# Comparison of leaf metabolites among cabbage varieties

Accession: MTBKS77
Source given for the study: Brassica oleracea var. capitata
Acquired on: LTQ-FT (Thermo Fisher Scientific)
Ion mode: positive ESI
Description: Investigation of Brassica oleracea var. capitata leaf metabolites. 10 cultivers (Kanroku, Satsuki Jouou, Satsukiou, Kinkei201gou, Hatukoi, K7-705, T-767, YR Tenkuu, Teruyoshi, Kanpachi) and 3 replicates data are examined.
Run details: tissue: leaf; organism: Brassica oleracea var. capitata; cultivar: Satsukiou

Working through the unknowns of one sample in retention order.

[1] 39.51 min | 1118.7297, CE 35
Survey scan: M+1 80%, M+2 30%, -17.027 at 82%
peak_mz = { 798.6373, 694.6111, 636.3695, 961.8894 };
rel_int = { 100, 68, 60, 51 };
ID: Tentatively Aureobasidin A, CCC(C)C1NC(=O)C2CCCN2C(=O)C(Cc2ccccc2)N(C)C(=O)C(Cc2ccccc2)NC(=O)C(C(C)C)N(C)C(=O)C(C(C)CC)OC(=O)C(C(C)(C)O)N(C)C(=O)C(CC(C)C)NC(=O)C(C(C)C)N(C)C1=O or a related isomer (C60H92N8O11, [M+NH4]+). Another ion of the same compound would help confirm this.

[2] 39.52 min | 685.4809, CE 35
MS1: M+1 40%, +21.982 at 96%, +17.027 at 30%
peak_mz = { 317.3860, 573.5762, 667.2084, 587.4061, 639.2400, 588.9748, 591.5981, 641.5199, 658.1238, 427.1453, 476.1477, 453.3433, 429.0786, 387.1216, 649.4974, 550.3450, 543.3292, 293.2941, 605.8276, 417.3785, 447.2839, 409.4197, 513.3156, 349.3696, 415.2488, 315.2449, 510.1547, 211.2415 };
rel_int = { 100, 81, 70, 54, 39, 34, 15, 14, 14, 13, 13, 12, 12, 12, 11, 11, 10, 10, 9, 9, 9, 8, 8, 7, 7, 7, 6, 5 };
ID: Tentative composition C38H70O8P+. A better scan would help confirm this. Some main peaks are unassigned, so the spectrum may be mixed.

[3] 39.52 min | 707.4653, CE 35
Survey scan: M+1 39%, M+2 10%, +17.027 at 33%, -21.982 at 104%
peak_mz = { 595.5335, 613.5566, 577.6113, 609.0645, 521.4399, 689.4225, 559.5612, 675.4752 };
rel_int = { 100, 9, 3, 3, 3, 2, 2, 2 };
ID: Tentative composition C38H69NaO8P+. Another ion of the same compound would help confirm this. Some main peaks are unassigned, so the spectrum may be mixed.

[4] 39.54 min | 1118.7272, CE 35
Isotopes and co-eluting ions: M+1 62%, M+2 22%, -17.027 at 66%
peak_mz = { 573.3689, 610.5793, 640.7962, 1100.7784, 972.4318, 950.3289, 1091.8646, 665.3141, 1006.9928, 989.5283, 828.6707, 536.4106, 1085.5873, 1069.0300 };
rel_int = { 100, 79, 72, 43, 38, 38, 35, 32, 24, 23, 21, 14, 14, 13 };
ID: Tentative composition C60H96N9O11+. Another ion of the same compound would help confirm this. Some main peaks are unassigned, so the spectrum may be mixed.

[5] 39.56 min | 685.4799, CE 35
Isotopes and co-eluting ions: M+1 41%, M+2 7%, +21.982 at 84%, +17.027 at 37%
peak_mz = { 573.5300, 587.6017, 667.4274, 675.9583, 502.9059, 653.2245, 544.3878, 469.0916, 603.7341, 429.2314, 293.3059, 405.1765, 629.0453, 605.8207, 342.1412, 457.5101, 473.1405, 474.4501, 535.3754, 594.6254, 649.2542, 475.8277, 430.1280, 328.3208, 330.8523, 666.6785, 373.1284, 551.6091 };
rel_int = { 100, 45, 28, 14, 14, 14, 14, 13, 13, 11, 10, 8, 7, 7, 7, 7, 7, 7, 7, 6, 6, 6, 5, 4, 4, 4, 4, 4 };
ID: Tentative composition C38H70O8P+. A better scan would help confirm this. Some main peaks are unassigned, so the spectrum may be mixed.

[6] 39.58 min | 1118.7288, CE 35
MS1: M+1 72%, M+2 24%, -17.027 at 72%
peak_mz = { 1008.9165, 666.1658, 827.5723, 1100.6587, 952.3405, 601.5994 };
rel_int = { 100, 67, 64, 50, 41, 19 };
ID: Tentative composition C60H96N9O11+. Another ion of the same compound would help confirm this. Some main peaks are unassigned, so the spectrum may be mixed.

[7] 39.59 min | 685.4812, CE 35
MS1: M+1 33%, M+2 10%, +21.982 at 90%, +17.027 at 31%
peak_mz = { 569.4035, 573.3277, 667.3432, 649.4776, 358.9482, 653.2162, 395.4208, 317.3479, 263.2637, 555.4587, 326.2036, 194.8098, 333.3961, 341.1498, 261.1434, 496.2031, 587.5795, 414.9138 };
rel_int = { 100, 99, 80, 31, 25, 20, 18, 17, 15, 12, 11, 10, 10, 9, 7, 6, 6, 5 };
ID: Tentative composition C38H70O8P+. A better scan would help confirm this. Some main peaks are unassigned, so the spectrum may be mixed.

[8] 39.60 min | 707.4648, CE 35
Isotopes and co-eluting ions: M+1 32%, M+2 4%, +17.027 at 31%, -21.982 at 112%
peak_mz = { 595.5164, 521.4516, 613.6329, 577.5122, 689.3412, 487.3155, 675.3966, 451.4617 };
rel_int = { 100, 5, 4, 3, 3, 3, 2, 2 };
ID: Tentative composition C38H69NaO8P+. Another ion of the same compound would help confirm this. Some main peaks are unassigned, so the spectrum may be mixed.

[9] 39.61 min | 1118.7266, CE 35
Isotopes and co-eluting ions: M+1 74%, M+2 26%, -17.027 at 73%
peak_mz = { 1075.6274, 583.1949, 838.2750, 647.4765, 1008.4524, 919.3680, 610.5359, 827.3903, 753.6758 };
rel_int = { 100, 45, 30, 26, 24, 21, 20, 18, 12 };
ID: Tentative composition C60H96N9O11+. Another ion of the same compound would help confirm this. Some main peaks are unassigned, so the spectrum may be mixed.

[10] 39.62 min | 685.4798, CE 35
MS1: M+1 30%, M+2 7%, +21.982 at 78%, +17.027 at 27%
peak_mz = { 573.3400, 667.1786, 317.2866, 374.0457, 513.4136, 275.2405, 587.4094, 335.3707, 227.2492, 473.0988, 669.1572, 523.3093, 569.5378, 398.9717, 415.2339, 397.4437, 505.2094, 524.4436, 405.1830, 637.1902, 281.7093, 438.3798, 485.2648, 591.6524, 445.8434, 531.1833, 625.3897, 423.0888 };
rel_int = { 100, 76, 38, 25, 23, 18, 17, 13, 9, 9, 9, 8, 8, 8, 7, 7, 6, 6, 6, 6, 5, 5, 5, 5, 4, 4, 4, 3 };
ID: Tentative composition C38H70O8P+. A better scan would help confirm this. Some main peaks are unassigned, so the spectrum may be mixed.

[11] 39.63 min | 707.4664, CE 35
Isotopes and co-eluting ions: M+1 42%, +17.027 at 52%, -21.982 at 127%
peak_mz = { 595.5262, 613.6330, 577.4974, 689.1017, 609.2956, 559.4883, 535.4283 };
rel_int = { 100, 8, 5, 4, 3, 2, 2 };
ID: Tentative composition C38H69NaO8P+. Another ion of the same compound would help confirm this. Some main peaks are unassigned, so the spectrum may be mixed.

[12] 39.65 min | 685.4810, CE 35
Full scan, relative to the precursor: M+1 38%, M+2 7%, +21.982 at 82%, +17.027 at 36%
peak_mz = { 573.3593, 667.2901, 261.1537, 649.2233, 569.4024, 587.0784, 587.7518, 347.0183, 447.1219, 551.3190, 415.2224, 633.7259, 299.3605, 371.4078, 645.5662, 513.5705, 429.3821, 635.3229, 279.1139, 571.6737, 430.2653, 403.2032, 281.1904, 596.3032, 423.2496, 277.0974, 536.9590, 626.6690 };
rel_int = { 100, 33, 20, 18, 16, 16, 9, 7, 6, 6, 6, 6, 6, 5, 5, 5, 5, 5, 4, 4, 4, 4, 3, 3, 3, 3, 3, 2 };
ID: Tentative composition C38H70O8P+. A better scan would help confirm this.

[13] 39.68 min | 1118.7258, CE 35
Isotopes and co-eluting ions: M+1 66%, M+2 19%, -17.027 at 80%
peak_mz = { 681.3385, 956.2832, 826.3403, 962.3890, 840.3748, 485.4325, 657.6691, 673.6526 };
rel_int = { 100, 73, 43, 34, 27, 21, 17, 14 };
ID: Tentative composition C60H96N9O11+. Another ion of the same compound would help confirm this. Some main peaks are unassigned, so the spectrum may be mixed.

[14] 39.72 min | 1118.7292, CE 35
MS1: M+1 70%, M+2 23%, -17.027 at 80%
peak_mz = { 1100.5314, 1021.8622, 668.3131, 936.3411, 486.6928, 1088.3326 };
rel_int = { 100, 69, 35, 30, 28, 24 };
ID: Tentative composition C60H96N9O11+. Another ion of the same compound would help confirm this. Some main peaks are unassigned, so the spectrum may be mixed.

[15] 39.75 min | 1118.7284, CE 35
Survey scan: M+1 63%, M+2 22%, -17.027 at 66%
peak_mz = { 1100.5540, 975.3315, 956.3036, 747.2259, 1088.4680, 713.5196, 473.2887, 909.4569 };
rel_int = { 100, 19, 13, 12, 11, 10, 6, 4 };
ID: Tentative composition C60H96N9O11+. Another ion of the same compound would help confirm this. Some main peaks are unassigned, so the spectrum may be mixed.

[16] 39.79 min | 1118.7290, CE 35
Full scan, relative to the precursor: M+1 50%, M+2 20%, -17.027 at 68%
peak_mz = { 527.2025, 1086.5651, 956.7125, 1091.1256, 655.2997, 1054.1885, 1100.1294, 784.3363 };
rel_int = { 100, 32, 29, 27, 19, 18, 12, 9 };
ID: Tentative composition C60H96N9O11+. Another ion of the same compound would help confirm this. Some main peaks are unassigned, so the spectrum may be mixed.

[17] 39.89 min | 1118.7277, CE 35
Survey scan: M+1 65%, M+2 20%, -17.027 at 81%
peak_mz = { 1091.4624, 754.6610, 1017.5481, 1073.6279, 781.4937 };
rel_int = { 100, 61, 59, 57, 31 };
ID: Tentative composition C60H96N9O11+. Another ion of the same compound would help confirm this. Some main peaks are unassigned, so the spectrum may be mixed.

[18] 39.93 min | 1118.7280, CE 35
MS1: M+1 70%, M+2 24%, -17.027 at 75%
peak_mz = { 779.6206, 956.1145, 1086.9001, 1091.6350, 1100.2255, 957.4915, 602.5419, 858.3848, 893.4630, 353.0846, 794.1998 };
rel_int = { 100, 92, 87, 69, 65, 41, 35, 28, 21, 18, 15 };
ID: Tentative composition C60H96N9O11+. Another ion of the same compound would help confirm this. Some main peaks are unassigned, so the spectrum may be mixed.

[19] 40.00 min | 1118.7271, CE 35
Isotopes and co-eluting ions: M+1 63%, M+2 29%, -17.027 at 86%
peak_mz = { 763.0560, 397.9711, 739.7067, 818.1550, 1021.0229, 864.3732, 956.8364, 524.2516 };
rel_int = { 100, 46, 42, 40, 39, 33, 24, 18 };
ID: Tentative composition C60H96N9O11+. Another ion of the same compound would help confirm this. Some main peaks are unassigned, so the spectrum may be mixed.
